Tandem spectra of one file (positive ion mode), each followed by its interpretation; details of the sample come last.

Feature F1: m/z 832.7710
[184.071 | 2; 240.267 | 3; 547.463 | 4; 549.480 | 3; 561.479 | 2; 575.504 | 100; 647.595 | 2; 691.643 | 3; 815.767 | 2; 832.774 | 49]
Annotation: Ion C53H102NO5+, likely [M+NH4]+ of C53H98O5; structure open. Likely class: Glycerolipids. It comes off at 10.7 min.
Peaks:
832.774 C53H102NO5+ precursor
575.504 C37H67O4+

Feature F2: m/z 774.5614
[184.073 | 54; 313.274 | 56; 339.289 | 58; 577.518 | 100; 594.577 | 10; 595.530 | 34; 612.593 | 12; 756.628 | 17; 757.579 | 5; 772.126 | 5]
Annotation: Ion C42H81NO9P+, likely [M+H]+ of C42H80NO9P; structure open. Likely class: Glycerophospholipids. It comes off at 7.1 min.
Peaks:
612.593 C38H78NO4+
595.530 C37H71O5+
594.577 C38H76NO3+
577.518 C37H69O4+
339.289 C21H39O3+
313.274 C19H37O3+
184.073 C5H15NO4P+

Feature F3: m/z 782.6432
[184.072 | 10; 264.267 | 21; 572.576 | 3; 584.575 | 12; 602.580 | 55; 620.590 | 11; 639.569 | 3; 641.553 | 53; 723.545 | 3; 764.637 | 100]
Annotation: Mass differences fit C6H10O5 to 620.590, C6H12O6 to 602.580. It comes off at 7.3 min.

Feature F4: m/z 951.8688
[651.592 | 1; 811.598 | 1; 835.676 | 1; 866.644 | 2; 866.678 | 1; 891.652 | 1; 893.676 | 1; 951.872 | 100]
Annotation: The ion is C61H116NaO5+. Another ion of the same compound would help confirm this. It comes off at 11.8 min.

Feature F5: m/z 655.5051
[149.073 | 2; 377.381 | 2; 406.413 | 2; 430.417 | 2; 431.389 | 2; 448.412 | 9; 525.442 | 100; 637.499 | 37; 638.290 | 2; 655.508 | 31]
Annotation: Ion formula probably C37H71N2O5S+. It comes off at 6.6 min.
Peaks:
655.508 C37H71N2O5S+ precursor
637.499 C37H69N2O4S+ loss of H2O
448.412 C29H54NO2+

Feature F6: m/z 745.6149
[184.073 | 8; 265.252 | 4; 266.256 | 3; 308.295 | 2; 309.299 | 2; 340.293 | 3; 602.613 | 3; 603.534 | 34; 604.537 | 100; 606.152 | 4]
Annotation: Ion formula probably C42H86N2O6P+. It comes off at 7.0 min.

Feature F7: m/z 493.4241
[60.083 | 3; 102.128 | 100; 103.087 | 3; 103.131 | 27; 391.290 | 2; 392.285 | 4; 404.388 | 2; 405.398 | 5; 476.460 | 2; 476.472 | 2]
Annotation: Ion formula probably C31H57O4+. Possibly formed in the source. Much of the strong signal is not assigned to this ion. It comes off at 11.3 min.

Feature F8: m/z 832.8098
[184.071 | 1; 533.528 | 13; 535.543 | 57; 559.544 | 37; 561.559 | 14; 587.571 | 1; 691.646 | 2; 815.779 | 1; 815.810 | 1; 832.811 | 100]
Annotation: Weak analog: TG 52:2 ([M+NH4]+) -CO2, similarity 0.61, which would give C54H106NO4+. It comes off at 11.2 min.

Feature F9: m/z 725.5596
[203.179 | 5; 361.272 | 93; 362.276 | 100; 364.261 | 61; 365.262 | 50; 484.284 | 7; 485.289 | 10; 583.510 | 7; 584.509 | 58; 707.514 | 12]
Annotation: Tentative formulas, best first: C41H78N2O6P+ 0.17. It comes off at 6.8 min.

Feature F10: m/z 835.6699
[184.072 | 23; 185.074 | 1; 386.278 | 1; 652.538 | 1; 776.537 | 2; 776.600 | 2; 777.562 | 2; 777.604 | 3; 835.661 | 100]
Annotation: Ion formula probably C49H92N2O6P+. It comes off at 7.2 min.
Peaks:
835.661 C49H92N2O6P+ precursor
777.604 C46H84NO6P+•
184.072 C5H15NO4P+

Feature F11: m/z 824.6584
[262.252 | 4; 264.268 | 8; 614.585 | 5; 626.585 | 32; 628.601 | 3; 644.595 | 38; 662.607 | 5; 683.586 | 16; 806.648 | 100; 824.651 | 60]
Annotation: Mass differences fit H2O to 806.648, C6H12O6 to 644.595. It comes off at 7.4 min.

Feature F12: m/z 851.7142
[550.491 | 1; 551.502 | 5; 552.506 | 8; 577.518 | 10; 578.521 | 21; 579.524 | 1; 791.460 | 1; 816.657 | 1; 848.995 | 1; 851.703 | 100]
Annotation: Ion formula probably C53H96NaO6+. It comes off at 12.2 min.

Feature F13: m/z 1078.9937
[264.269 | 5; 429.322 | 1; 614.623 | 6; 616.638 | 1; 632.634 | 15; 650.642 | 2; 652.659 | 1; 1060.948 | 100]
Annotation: Ion formula probably C67H132NO8+. Much of the strong signal is not assigned to this ion. It comes off at 10.3 min.

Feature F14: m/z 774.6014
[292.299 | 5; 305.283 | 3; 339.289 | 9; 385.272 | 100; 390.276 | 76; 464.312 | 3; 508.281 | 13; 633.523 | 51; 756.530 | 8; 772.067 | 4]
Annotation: Ion formula probably C43H85NO8P+. Likely class: Glycerophospholipids. It comes off at 6.7 min.
Peaks:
633.523 C36H74O6P+
339.289 C21H39O3+
292.299 C20H38N+

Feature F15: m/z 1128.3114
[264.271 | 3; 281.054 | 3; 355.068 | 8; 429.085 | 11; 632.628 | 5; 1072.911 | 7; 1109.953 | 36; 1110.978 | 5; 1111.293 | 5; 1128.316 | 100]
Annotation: Reads as siloxane background ion. It comes off at 10.1 min.

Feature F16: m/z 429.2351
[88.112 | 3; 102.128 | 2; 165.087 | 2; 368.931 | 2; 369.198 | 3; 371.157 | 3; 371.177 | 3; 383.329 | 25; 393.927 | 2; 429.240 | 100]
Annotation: Fragments with one fitting formula: 102.128 C6H16N+, 88.112 C5H14N+. It comes off at 11.7 min.

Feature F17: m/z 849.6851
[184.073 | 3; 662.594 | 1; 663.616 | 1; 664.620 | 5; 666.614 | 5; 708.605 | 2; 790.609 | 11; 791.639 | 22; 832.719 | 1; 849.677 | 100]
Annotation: The ion is C48H95N2NaO6P+. It comes off at 8.1 min.

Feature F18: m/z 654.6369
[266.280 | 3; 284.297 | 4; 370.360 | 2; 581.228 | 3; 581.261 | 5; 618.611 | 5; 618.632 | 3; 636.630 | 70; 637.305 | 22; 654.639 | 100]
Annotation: A weak lead: Cer 41:0;O3, C41H83NO4, [M+H]+. It comes off at 8.2 min.
Peaks:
654.639 C41H84NO4+ precursor
636.630 C41H82NO3+ loss of H2O

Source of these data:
Source: Mus musculus
Sample metadata: treatment: high-fat diet, diet reversed to control; material: sciatic nerve; time: 24 weeks of age; strain: C57BL/6
Study: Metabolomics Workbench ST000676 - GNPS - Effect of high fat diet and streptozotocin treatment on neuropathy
